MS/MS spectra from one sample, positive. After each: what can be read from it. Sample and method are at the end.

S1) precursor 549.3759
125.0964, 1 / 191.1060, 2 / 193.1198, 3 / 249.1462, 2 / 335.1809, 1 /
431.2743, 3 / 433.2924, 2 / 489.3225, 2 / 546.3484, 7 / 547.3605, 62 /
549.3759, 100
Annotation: Best ion formula, uncertain: C30H54NaO7+. Retention 376 s.

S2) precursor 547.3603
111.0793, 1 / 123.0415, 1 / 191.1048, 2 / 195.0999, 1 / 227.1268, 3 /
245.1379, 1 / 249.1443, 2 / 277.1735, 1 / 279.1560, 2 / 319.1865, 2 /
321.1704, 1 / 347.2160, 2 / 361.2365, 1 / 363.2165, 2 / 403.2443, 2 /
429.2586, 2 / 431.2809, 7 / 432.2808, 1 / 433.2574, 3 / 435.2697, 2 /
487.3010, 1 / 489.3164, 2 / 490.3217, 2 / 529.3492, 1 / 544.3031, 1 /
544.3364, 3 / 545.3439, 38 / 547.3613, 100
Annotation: Best ion formula, uncertain: C30H52NaO7+. Retention 389 s.

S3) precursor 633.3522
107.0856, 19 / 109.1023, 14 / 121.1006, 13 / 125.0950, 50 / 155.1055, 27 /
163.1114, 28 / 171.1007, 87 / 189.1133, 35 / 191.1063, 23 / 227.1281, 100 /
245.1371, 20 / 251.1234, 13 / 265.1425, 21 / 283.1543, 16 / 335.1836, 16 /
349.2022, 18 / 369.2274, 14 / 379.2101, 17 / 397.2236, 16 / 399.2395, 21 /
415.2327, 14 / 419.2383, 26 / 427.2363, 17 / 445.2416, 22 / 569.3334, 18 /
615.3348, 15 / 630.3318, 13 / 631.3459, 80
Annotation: Precursor loses CH2O2 + H2O to 569.3334. C31H53O13+; most likely C31H52O13 as [M+H]+. No structure assigned. Retention 370 s.

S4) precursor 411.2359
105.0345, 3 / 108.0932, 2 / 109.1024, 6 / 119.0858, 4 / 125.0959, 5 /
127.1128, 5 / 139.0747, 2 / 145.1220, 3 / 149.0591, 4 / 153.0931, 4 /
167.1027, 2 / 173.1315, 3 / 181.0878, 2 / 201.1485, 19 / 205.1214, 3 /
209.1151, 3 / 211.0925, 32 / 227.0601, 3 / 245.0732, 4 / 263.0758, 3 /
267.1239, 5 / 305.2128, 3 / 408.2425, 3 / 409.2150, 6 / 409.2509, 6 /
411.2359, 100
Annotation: Best ion formula, uncertain: C20H36NaO7+. Retention 398 s.

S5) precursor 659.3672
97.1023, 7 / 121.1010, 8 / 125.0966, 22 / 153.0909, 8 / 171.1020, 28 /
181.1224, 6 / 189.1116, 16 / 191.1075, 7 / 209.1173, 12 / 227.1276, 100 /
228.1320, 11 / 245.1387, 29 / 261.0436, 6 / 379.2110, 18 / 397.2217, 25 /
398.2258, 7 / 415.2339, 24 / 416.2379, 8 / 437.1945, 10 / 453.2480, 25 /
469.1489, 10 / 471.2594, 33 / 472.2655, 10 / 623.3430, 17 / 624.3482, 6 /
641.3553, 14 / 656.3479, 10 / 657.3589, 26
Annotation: Precursor loses H2O to 641.3553, 2 H2O to 623.3430. Small ions: 121.1010 C9H13+, 97.1023 C7H13+. Retention 382 s.

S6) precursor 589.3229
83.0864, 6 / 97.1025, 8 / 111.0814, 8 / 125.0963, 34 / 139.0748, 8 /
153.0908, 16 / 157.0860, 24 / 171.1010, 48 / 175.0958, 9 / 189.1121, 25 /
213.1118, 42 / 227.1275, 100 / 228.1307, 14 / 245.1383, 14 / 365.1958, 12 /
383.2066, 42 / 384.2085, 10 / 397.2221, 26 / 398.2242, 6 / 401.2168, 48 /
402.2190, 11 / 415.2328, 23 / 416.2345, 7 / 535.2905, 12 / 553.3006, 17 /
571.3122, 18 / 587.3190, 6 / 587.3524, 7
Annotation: Precursor loses H2O to 571.3122, 2 H2O to 553.3006, 3 H2O to 535.2905. Best ion formula, uncertain: C29H49O12+. Retention 371 s.

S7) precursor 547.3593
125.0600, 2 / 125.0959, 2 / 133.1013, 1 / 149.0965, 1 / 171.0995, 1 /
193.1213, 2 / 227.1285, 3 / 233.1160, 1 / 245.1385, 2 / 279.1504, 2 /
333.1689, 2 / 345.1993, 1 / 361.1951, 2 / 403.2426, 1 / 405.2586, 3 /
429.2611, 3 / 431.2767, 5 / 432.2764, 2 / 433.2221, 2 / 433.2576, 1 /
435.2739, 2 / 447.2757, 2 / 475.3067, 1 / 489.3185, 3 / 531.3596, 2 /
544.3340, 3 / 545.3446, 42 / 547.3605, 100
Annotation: Best ion formula, uncertain: C30H52NaO7+. A better scan would help confirm this. Retention 387 s.

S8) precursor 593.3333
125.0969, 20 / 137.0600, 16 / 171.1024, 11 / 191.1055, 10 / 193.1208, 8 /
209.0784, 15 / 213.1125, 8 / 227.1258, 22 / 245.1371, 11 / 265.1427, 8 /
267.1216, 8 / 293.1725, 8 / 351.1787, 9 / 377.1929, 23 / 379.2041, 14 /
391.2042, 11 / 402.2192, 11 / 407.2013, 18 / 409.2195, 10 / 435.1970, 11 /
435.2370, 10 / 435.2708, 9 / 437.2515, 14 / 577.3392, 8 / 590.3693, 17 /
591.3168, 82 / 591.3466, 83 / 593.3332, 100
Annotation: Best ion formula, uncertain: C33H45N4O6+. A better scan would help confirm this. Retention 370 s.
Possible structures for C33H44N4O6 [M+H]+ (probability): Urobilinogen, CCC1=C(C)C(Cc2[nH]c(Cc3[nH]c(CC4NC(=O)C(C)=C4CC)c(C)c3CCC(=O)O)c(CCC(=O)O)c2C)NC1=O, p=0.30; none of these, p=0.70

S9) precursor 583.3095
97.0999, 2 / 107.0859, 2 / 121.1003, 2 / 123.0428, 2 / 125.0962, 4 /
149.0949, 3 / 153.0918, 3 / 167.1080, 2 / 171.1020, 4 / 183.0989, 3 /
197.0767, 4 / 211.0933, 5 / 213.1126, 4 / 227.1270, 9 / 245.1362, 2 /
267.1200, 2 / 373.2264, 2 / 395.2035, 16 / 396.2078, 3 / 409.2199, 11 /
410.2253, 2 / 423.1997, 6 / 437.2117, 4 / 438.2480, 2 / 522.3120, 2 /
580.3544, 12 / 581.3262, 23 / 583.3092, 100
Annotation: The ion is C28H48NaO11+. A better scan would help confirm this. Retention 367 s.

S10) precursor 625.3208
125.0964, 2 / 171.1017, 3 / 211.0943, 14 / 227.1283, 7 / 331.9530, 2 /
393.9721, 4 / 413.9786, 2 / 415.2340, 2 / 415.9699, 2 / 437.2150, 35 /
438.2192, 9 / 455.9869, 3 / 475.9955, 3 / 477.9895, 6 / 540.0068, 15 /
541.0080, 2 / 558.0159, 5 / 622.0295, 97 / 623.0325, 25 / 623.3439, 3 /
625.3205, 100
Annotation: Best ion formula, uncertain: C30H50NaO12+. A better scan would help confirm this. Retention 384 s.

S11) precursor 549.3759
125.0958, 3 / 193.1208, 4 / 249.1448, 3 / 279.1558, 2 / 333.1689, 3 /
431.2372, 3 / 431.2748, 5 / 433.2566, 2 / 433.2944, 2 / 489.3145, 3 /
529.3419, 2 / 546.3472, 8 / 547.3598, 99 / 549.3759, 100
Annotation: Best ion formula, uncertain: C30H54NaO7+. Retention 368 s.

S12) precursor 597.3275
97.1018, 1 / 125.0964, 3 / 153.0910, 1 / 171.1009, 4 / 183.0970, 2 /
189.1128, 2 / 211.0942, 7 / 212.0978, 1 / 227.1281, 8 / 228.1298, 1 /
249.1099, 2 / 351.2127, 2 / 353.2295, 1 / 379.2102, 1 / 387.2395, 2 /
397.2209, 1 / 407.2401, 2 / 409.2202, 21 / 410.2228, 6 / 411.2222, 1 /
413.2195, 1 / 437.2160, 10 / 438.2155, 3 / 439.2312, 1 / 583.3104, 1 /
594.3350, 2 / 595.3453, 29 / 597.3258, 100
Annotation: The ion is C29H50NaO11+. Class: Glycerolipids. Retention 377 s.

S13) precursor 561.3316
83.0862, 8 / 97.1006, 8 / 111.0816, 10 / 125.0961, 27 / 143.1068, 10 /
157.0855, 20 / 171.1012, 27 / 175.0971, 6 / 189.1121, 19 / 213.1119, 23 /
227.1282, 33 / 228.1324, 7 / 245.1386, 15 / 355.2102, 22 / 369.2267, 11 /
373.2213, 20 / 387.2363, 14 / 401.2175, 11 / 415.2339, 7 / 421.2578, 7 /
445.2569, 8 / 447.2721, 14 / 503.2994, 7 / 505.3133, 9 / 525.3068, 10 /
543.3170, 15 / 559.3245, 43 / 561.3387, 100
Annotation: Small ions: 111.0816 C7H11O+, 97.1006 C7H13+, 83.0862 C6H11+. Retention 365 s.

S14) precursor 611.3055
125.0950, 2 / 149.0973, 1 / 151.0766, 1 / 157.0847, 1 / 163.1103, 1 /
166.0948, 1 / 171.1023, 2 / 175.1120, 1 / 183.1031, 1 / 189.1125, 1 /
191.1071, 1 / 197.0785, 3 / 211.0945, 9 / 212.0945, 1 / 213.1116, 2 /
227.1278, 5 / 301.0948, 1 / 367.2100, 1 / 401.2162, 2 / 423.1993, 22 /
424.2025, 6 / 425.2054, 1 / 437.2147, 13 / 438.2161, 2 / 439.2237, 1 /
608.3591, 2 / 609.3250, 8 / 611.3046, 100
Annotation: Best ion formula, uncertain: C29H48NaO12+. Retention 373 s.

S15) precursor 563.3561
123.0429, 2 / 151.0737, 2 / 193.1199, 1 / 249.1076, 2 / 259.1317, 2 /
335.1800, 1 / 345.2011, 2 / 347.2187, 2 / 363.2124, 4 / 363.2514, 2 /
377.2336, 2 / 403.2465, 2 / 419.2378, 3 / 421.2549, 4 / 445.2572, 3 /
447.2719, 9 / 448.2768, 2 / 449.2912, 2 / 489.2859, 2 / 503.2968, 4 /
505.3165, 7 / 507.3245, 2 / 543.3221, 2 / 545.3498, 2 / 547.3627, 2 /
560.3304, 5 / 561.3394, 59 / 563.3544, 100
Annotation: Ranked ion formulas (unconfirmed): C30H52NaO8+, score 0.13. Retention 362 s.

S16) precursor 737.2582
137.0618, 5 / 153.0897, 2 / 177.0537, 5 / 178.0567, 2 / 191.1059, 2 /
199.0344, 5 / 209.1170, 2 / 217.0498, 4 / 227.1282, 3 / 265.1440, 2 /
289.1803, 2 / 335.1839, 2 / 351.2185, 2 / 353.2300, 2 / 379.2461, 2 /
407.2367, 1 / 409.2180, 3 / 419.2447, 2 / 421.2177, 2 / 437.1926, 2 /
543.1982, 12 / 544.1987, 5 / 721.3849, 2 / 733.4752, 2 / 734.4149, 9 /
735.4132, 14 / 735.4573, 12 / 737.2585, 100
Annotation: Best ion formula, uncertain: C40H42NaO12+. Retention 387 s.
Possible structures for C40H42O12 [M+Na]+ (probability): COc1cc(C=CC(=O)OCC(Cc2ccc(O)c(OC)c2)C(COC(=O)C=Cc2ccc(O)c(OC)c2)Cc2ccc(O)c(OC)c2)ccc1O, p=0.38; none of these, p=0.62

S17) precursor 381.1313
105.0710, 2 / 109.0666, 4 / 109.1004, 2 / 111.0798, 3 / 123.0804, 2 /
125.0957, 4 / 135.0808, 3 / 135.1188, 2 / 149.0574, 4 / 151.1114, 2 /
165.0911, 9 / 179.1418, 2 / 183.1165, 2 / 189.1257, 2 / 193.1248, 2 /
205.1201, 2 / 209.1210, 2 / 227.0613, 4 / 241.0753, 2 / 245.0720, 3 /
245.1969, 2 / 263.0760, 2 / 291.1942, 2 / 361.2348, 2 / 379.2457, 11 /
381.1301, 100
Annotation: Best ion formula, uncertain: C20H22NaO6+. Retention 399 s.

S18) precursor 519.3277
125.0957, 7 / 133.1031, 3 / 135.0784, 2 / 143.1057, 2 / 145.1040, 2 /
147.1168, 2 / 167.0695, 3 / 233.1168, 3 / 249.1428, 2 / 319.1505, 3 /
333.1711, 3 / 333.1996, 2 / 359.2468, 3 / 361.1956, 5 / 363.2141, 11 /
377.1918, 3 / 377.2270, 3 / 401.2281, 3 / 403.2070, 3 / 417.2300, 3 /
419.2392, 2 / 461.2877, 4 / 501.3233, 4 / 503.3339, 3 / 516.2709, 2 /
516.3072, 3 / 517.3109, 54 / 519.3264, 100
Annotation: Best ion formula, uncertain: C28H48NaO7+. Retention 364 s.

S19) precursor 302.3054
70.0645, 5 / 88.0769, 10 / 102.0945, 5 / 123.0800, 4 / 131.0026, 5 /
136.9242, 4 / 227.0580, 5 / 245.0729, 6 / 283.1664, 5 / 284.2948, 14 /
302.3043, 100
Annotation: Precursor loses H2O to 284.2948. C18H40NO2+; most likely C18H39NO2 as [M+H]+. No structure assigned. Retention 390 s.

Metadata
Sample origin: Homo sapiens
Mass spectrometer: maXis
Preparation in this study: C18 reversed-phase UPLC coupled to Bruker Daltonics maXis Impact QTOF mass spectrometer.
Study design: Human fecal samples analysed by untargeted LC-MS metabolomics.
Material: feces
Method: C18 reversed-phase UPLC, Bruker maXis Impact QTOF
Data set: ONR - Human- QTOF
MassIVE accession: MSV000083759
